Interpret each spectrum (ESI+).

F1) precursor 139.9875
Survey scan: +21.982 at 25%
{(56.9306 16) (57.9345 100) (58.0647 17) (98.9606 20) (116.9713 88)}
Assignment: Reads as inorganic or metal-containing ion. Confidence 0.80. Retention time: 501 s. CE 35.

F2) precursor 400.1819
{(66.0216 12) [C3H2N2+•] (70.0648 100) [C4H8N+] (90.9467 11) (103.8645 10) (139.0504 13) [C6H7N2O2+] (177.0847 10) (254.1129 31) [C11H16N3O4+] (354.8234 11)}
Assignment: Likely formula C16H25N5O7 ([M+H]+, ion C16H26N5O7+). Confidence 0.72. Retention time: 507 s. CE 35.

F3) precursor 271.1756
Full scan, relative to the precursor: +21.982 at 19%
{(58.9370 23) (65.0525 22) (70.0647 86) [C4H8N+] (72.0804 58) [C4H10N+] (76.0192 22) (82.9137 22) (127.0860 92) [C6H11N2O+] (129.0721 23) (129.1017 100) [C6H13N2O+] (155.0809 60) [C7H11N2O2+] (206.2530 22)}
Assignment: Likely formula C12H22N4O3 ([M+H]+, ion C12H23N4O3+). Confidence 0.85. Retention time: 508 s. CE 35.
Possible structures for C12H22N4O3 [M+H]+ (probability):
CC(C)C(NC(=O)CNC(=O)C1CCCN1)C(N)=O (in silico), p=9%
CC(C)C(NC(=O)C1CCCN1C(=O)CN)C(N)=O (in silico), p=6%
other, p=85%

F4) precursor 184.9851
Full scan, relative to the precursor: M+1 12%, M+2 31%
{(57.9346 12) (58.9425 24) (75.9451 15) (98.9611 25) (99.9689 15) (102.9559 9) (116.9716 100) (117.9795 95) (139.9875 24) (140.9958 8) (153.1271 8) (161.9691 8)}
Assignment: Reads as inorganic or metal-containing ion. Confidence 0.80. Retention time: 504 s. CE 35.

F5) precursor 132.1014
{(57.0570 3) (58.0722 2) (69.0695 22) [C5H9+ (CH5NO2 lost)] (72.0802 2) (86.0960 100) [C5H12N+ (CH2O2 lost)]}
Assignment: [M+H]+ of C6H13NO2; probably Isoleucine, CCC(C)C(N)C(=O)O or a near isomer. Likely class: Carboxylic acids and derivatives. Confidence 0.83. Retention time: 508 s. CE 35.
Possible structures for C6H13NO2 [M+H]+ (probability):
Isoleucine, CCC(C)C(N)C(=O)O, p=83%
other, p=17%

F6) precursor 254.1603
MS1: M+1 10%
{(70.0648 47) [C4H8N+] (74.9195 8) (98.0597 21) [C5H8NO+] (125.0706 21) [C6H9N2O+] (166.1337 12) [C9H16N3+ (C2H4N2O2 lost)] (167.1172 53) [C9H15N2O+ (C2H5N3O lost)] (172.9313 8) (194.1282 45) [C10H16N3O+ (CH4N2O lost)] (195.1121 100) [C10H15N2O2+ (CH5N3 lost)] (221.0755 9) (254.1603 94) [precursor]}
Assignment: Tentatively Verpacamide A, NC(N)=NCCCC1NC(=O)C2CCCN2C1=O or a related isomer (C11H19N5O2, [M+H]+). Likely class: Carboxylic acids and derivatives. Confidence 0.67. Retention time: 501 s. CE 35.
Possible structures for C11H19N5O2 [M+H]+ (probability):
Verpacamide A, NC(N)=NCCCC1NC(=O)C2CCCN2C1=O, p=67%
other, p=33%

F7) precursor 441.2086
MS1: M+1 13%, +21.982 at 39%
{(70.0648 100) [C4H8N+] (110.9242 6) (121.9716 6) [CNO6+] (141.1015 7) [C7H13N2O+] (151.1183 5) [C4H15N4O2+] (153.0463 5) (169.0966 12) [C8H13N2O2+] (181.0600 10) [C8H9N2O3+] (199.0715 9) [C9H7N6+] (243.1443 10) [C10H19N4O3+] (268.1279 9) [C12H18N3O4+] (296.1233 72) [C13H18N3O5+] (339.1661 8) (367.1613 45) (423.1999 11) (424.1815 10) [C18H26N5O7+ (NH3 lost)] (439.3464 6)}
Assignment: Tentative composition C18H29N6O7+. Another ion of the same compound would help confirm this. Confidence 0.64. Retention time: 508 s. CE 35.

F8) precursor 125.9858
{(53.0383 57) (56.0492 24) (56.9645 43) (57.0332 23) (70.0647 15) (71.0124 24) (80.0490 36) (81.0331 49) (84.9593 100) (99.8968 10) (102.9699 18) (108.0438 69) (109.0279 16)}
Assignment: No formula scored well. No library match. The spectrum may be mixed. Retention time: 506 s. CE 35.

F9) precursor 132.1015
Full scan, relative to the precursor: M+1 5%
{(57.0571 4) (69.0695 23) [C5H9+ (CH5NO2 lost)] (86.0960 100) [C5H12N+ (CH2O2 lost)] (132.1013 2) [precursor]}
Assignment: [M+H]+ of C6H13NO2; probably Isoleucine, CCC(C)C(N)C(=O)O or a near isomer. Likely class: Carboxylic acids and derivatives. Confidence 0.83. Retention time: 505 s. CE 35.
Possible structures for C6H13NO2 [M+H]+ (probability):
Isoleucine, CCC(C)C(N)C(=O)O, p=83%
other, p=17%

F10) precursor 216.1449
{(70.0647 69) [C4H8N+] (101.9483 50) (102.0001 44) (128.0630 44) (129.1016 85) [C6H13N2O+ (C2H5N3O lost)] (157.0965 82) [C7H13N2O2+ (CH5N3 lost)] (171.1232 91) [C7H15N4O+ (CH3NO lost)] (216.1450 100) [precursor]}
Assignment: Tentative composition C8H18N5O2+. Confidence 0.68. Retention time: 507 s. CE 35.
Possible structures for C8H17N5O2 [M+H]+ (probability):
2-[3-[(3S)-2-oxo-1,4,5-oxadiazepan-3-yl]propyl]guanidine, NC(N)=NCCCC1NNCCOC1=O, p=6%
CC(=NO)C(=O)NCCCCNC(=N)N (in silico), p=4%
5-(diaminomethylideneamino)-2-formamidohexanamide, CC(CCC(NC=O)C(N)=O)N=C(N)N, p=3%
other, p=87%

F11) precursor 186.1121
{(57.0696 12) [C4H9+] (70.0648 100) [C4H8N+] (113.1436 8) (116.9712 11) (126.0908 23) [C7H12NO+ (C2H4O2 lost)] (141.1017 12) (168.1018 17) [C9H14NO2+ (H2O lost)] (186.1118 41) [precursor]}
Assignment: Likely formula C9H15NO3 ([M+H]+, ion C9H16NO3+). Confidence 0.89. The spectrum may be mixed. Retention time: 503 s. CE 35.

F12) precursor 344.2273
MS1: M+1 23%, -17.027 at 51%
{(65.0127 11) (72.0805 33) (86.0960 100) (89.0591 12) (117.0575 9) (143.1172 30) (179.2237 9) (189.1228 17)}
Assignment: No formula scored well. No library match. Retention time: 507 s. CE 35.

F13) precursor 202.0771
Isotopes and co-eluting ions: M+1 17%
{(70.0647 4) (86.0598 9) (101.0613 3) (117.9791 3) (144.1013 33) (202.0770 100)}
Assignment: No formula scored well. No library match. Retention time: 504 s. CE 35.

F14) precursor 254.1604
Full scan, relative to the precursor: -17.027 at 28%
{(70.0648 58) [C4H8N+] (87.0436 30) [C4H7O2+] (98.0597 35) [C5H8NO+] (111.1337 27) (142.9575 32) (167.1175 36) [C9H15N2O+ (C2H5N3O lost)] (194.1281 34) [C10H16N3O+ (CH4N2O lost)] (195.1120 100) [C10H15N2O2+ (CH5N3 lost)] (215.9868 28) (254.1609 100) [precursor]}
Assignment: Tentatively Verpacamide A, NC(N)=NCCCC1NC(=O)C2CCCN2C1=O or a related isomer (C11H19N5O2, [M+H]+). Likely class: Carboxylic acids and derivatives. Confidence 0.62. Retention time: 504 s. CE 35.
Possible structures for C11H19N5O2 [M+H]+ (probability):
Verpacamide A, NC(N)=NCCCC1NC(=O)C2CCCN2C1=O, p=62%
other, p=38%

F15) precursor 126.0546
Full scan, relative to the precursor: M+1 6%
{(53.0383 11) [C4H5+ (C2H3NO2 lost)] (54.0336 5) [C3H4N+ (C3H4O2 lost)] (55.0541 3) [C4H7+ (C2HNO2 lost)] (56.0492 6) [C3H6N+ (C3H2O2 lost)] (56.9645 11) (70.0649 3) [C4H8N+ (C2O2 lost)] (71.0124 5) [C3H3O2+ (C3H5N lost)] (80.0491 9) [C5H6N+ (CH2O2 lost)] (81.0331 8) [C5H5O+ (CH3NO lost)] (84.9593 19) (102.9698 3) (108.0438 13) [C6H6NO+ (H2O lost)] (126.0544 100) [precursor]}
Assignment: Likely formula C6H7NO2 ([M+H]+, ion C6H8NO2+). Confidence 0.77. Retention time: 505 s. CE 35.
Possible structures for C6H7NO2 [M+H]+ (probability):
2-methyl-4H-1,4-oxazepin-5-one, CC1=CNC(=O)C=CO1, p=5%
5-hydroxy-2-methyl-3H-pyridin-4-one, CC1=NC=C(O)C(=O)C1, p=4%
5-hydroxy-6-methyl-3H-pyridin-4-one, CC1=C(O)C(=O)CC=N1, p=3%
other, p=88%

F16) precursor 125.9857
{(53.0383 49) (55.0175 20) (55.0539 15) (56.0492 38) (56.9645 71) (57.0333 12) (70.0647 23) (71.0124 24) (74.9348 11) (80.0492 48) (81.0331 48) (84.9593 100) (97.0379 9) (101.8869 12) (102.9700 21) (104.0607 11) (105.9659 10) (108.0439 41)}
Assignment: No formula scored well. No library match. The spectrum may be mixed. Retention time: 503 s. CE 35.

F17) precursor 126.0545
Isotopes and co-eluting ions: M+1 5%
{(53.0383 7) [C4H5+ (C2H3NO2 lost)] (54.0335 2) [C3H4N+ (C3H4O2 lost)] (55.0540 3) [C4H7+ (C2HNO2 lost)] (56.0492 6) [C3H6N+ (C3H2O2 lost)] (56.0507 2) (56.9645 10) (60.0239 2) (70.0647 4) [C4H8N+ (C2O2 lost)] (71.0124 8) [C3H3O2+ (C3H5N lost)] (80.0491 7) [C5H6N+ (CH2O2 lost)] (81.0330 7) [C5H5O+ (CH3NO lost)] (84.9593 18) (98.0597 3) [C5H8NO+ (CO lost)] (102.9696 3) (108.0438 10) [C6H6NO+ (H2O lost)] (109.0280 3) [C6H5O2+ (NH3 lost)] (117.8880 2) (126.0544 100) [precursor]}
Assignment: Likely formula C6H7NO2 ([M+H]+, ion C6H8NO2+). Confidence 0.79. Retention time: 502 s. CE 35.
Possible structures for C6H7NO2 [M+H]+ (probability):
7-methyl-4H-1,4-oxazepin-5-one, CC1=CC(=O)NC=CO1, p=9%
2-methyl-4H-1,4-oxazepin-5-one, CC1=CNC(=O)C=CO1, p=6%
Cc1occc(=O)c1N (in silico), p=4%
2-methyl-1,4-oxazepin-6-ol, CC1=CN=CC(O)=CO1, p=3%
Cc1c(N)occc1=O (in silico), p=3%
other, p=75%

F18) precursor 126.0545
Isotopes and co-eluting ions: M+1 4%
{(53.0382 9) [C4H5+ (C2H3NO2 lost)] (54.0336 3) [C3H4N+ (C3H4O2 lost)] (55.0540 2) [C4H7+ (C2HNO2 lost)] (56.0492 7) [C3H6N+ (C3H2O2 lost)] (56.9644 12) (66.9569 2) (70.0648 3) [C4H8N+ (C2O2 lost)] (71.0123 8) [C3H3O2+ (C3H5N lost)] (80.0491 8) [C5H6N+ (CH2O2 lost)] (81.0331 10) [C5H5O+ (CH3NO lost)] (84.9593 18) (102.9698 3) (108.0438 11) [C6H6NO+ (H2O lost)] (109.0280 2) [C6H5O2+ (NH3 lost)] (126.0544 100) [precursor]}
Assignment: Likely formula C6H7NO2 ([M+H]+, ion C6H8NO2+). Confidence 0.79. Retention time: 508 s. CE 35.
Possible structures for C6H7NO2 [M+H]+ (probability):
7-methyl-4H-1,4-oxazepin-5-one, CC1=CC(=O)NC=CO1, p=9%
2-methyl-4H-1,4-oxazepin-5-one, CC1=CNC(=O)C=CO1, p=6%
Cc1occc(=O)c1N (in silico), p=4%
2-methyl-1,4-oxazepin-6-ol, CC1=CN=CC(O)=CO1, p=3%
Cc1c(N)occc1=O (in silico), p=3%
other, p=75%

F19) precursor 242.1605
{(57.0871 33) (70.0648 40) [C4H8N+] (80.0512 27) (91.9784 31) (128.0814 90) [C5H10N3O+] (154.0021 33) (183.1121 100) [C9H15N2O2+ (CH5N3 lost)] (231.2447 29)}
Assignment: Likely formula C10H19N5O2 ([M+H]+, ion C10H20N5O2+). A better scan would help confirm this. Confidence 0.91. Retention time: 504 s. CE 35.
Possible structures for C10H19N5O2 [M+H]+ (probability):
NC(=O)C1CCCN1C(=O)CCCN=C(N)N (in silico), p=14%
NC(N)=NCCCC(=O)NC(=O)C1CCCN1 (in silico), p=4%
other, p=82%

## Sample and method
Organism: Homo sapiens
Instrument: Obitrap ID-X Tribrid
Study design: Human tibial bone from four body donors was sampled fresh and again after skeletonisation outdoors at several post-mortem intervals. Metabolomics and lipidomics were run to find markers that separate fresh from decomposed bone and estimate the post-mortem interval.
Run details: method: HILIC, positive ESI, metabolomics; time: 2-10 days (fresh, pre-placement); decomposition stage: Fresh; material: tibial bone; clinical group: deceased body donor
Title: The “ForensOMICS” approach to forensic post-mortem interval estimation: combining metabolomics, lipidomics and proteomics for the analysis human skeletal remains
